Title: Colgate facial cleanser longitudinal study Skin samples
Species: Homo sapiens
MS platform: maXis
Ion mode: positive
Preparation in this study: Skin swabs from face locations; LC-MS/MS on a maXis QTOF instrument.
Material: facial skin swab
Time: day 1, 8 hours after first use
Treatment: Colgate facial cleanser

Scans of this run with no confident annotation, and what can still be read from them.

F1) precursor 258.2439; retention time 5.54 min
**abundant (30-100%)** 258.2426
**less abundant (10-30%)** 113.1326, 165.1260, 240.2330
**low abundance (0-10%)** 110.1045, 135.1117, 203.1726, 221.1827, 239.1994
Composition C15H32NO2+; not identified further. This scan alone may not settle the call.

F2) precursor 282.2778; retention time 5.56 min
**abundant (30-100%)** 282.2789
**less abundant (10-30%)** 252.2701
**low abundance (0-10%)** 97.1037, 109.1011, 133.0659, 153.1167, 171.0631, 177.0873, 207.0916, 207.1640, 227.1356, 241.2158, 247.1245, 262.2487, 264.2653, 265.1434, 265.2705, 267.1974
C18H36NO+; most likely C18H35NO as [M+H]+. No structure assigned.

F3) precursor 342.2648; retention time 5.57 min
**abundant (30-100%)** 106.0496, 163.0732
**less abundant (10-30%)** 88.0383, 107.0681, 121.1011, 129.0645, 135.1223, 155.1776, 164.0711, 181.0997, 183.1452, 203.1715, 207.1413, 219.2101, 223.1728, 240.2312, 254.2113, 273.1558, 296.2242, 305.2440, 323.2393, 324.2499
Precursor loses C2H6O to 296.2242. Small ions: 106.0496 C3H8NO3+, 88.0383 C3H6NO2+.

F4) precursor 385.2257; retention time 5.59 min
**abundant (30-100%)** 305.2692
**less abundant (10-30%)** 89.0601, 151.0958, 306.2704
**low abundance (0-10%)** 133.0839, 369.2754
Tentatively 2-[2-(2-undecoxyethoxy)ethoxy]ethyl hydrogen sulfate, CCCCCCCCCCCOCCOCCOCCOS(=O)(=O)O or a related isomer (C17H36O7S, [M+H]+). This scan alone may not settle the call.
Ranked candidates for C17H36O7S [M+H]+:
- 2-[2-(2-undecoxyethoxy)ethoxy]ethyl hydrogen sulfate, CCCCCCCCCCCOCCOCCOCCOS(=O)(=O)O 0.53
- other 0.47
Peak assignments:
- 305.2692 C17H37O4+ loss of SO3
- 151.0958 C6H15O4+
- 89.0601 C4H9O2+

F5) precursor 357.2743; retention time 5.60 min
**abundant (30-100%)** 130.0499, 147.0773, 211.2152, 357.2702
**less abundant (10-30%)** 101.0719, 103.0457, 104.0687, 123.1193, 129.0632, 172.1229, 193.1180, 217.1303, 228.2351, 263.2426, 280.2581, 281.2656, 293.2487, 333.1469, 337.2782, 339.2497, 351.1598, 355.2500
Small ions: 130.0499 C5H8NO3+, 101.0719 C4H9N2O+.

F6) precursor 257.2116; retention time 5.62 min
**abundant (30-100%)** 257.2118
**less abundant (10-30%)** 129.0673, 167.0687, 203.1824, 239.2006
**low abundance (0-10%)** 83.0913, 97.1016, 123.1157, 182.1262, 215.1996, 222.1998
Tentative composition C15H29O3+. This scan alone may not settle the call.

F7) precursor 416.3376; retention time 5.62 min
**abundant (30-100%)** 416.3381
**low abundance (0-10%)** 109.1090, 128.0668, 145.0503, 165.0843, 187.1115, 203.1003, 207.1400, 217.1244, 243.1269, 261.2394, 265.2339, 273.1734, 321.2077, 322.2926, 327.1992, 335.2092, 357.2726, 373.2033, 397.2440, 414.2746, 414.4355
Tentative composition C23H46NO5+. This scan alone may not settle the call.

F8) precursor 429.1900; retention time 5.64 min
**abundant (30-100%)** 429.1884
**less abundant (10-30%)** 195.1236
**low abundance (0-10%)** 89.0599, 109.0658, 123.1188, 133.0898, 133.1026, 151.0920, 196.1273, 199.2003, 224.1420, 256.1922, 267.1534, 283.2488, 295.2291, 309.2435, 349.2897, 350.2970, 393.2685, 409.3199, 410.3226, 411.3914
Tentative composition C22H30NaO7+. This scan alone may not settle the call.

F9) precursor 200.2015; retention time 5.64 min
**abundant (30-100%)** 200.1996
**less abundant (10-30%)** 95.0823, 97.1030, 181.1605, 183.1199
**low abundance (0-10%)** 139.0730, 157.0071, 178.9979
Tentative composition C12H26NO+. This scan alone may not settle the call.

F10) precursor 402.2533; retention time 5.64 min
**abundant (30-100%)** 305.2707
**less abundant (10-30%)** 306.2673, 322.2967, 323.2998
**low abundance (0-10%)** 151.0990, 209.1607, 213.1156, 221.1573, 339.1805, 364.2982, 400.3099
C17H40NO7S+; most likely C17H36O7S as [M+NH4]+. No structure assigned. Class: Organic sulfuric acids and derivatives.
Ranked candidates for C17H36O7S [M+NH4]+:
- 2-[2-(2-undecoxyethoxy)ethoxy]ethyl hydrogen sulfate, CCCCCCCCCCCOCCOCCOCCOS(=O)(=O)O 0.47
- other 0.53
Peak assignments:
- 306.2673 C16H36NO4+ loss of CH4O3S
- 305.2707 C17H37O4+ loss of H3NO3S
- 221.1573 C11H25O2S+ loss of C6H15NO5

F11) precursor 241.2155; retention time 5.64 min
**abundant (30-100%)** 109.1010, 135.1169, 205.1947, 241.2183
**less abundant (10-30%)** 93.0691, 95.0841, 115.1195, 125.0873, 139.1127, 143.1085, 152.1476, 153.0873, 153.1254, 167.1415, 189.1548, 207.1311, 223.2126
C15H29O2+; most likely C15H28O2 as [M+H]+. No structure assigned.

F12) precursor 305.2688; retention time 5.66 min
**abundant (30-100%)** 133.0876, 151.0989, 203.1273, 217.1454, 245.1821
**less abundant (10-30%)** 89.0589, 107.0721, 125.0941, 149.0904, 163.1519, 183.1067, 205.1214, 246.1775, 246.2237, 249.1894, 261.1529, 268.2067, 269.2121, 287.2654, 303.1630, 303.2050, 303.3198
Tentative composition C17H37O4+. This scan alone may not settle the call. Some main peaks are unassigned, so the spectrum may be mixed.

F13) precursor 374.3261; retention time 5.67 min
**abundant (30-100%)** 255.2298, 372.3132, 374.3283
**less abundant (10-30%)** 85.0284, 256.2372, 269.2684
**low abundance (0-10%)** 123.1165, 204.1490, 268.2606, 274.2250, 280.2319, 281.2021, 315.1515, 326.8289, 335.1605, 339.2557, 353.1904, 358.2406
Tentative composition C21H44NO4+. This scan alone may not settle the call.

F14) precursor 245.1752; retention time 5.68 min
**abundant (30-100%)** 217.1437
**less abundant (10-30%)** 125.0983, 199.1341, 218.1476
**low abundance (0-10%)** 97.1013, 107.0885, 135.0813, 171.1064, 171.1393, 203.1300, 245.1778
C13H25O4+; most likely C13H24O4 as [M+H]+. No structure assigned. Class: Fatty Acyls. This scan alone may not settle the call.
Ranked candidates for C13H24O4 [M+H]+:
- Diethyl azelate, CCOC(=O)CCCCCCCC(=O)OCC 0.11
- diethyl 2-hexylpropanedioate, CCCCCCC(C(=O)OCC)C(=O)OCC 0.05
- other 0.84
Peak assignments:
- 245.1778 C13H25O4+ precursor
- 217.1437 C11H21O4+ loss of C2H4
- 203.1300 C10H19O4+ loss of C3H6
- 199.1341 C11H19O3+ loss of C2H6O
- 171.1393 C10H19O2+ loss of C3H6O2
- 97.1013 C7H13+ loss of C6H12O4

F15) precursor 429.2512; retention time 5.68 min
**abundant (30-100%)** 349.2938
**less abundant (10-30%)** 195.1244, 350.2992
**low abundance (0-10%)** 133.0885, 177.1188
Tentatively CCCCCCCCCCCOCCOCCOCCOCCOS(=O)(=O)O or a related isomer (C19H40O8S, [M+H]+). Class: Organic sulfuric acids and derivatives.
Ranked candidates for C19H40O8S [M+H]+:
- CCCCCCCCCCCOCCOCCOCCOCCOS(=O)(=O)O 0.54
- other 0.46
Peak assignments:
- 349.2938 C19H41O5+ loss of SO3
- 195.1244 C8H19O5+

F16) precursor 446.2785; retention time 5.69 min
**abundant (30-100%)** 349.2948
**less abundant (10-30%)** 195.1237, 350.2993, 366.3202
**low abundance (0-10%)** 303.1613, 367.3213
Tentatively CCCCCCCCCCCOCCOCCOCCOCCOS(=O)(=O)O or a related isomer (C19H40O8S, [M+NH4]+). Class: Organic sulfuric acids and derivatives.
Ranked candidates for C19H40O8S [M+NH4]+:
- CCCCCCCCCCCOCCOCCOCCOCCOS(=O)(=O)O 0.58
- other 0.42
Peak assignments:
- 349.2948 C19H41O5+ loss of H3NO3S
- 195.1237 C8H19O5+

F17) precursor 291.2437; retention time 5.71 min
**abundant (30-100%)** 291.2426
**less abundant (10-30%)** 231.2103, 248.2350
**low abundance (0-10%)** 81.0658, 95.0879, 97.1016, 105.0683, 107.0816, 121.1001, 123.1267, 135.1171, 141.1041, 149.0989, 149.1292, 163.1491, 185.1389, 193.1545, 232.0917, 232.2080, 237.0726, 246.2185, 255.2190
Composition C18H31N2O+; not identified further. This scan alone may not settle the call.

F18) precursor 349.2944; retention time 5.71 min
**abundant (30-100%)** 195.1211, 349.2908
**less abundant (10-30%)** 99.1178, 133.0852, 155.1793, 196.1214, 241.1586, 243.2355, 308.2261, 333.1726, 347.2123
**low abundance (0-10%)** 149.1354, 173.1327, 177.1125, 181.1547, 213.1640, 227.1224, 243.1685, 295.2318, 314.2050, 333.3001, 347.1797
Small ions: 155.1793 C11H23+, 99.1178 C7H15+.

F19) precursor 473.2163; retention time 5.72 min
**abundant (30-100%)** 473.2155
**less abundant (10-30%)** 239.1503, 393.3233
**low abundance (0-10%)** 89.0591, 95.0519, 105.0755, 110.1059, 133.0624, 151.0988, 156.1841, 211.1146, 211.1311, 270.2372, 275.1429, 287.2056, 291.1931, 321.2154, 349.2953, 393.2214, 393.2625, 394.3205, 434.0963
Precursor loses SO3 to 393.2625. Small ions: 89.0591 C4H9O2+.

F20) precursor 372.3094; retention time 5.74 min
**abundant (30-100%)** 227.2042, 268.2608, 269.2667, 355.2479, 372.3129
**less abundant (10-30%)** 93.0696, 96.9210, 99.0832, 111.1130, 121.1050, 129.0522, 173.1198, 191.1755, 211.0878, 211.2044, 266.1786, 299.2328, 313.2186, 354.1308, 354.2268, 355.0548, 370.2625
Tentative composition C21H42NO4+.

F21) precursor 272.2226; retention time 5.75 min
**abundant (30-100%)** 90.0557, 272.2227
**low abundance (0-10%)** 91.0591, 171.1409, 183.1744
Tentatively N-Dodecanoyl-N-methylglycine, CCCCCCCCCCCC(=O)N(C)CC(=O)O or a related isomer (C15H29NO3, [M+H]+). Class: Carboxylic acids and derivatives. This scan alone may not settle the call.
Ranked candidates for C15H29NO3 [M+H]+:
- N-Dodecanoyl-N-methylglycine, CCCCCCCCCCCC(=O)N(C)CC(=O)O 0.47
- other 0.53
Peak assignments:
- 272.2227 C15H30NO3+ precursor
- 183.1744 C12H23O+ loss of C3H7NO2
- 90.0557 C3H8NO2+ loss of C12H22O

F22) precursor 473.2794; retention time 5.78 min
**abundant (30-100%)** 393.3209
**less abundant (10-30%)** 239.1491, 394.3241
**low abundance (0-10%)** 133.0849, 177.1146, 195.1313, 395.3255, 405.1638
Tentative composition C21H45O9S+. This ion alone may not settle the call.
Peak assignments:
- 393.3209 C21H45O6+ loss of SO3
- 239.1491 C10H23O6+
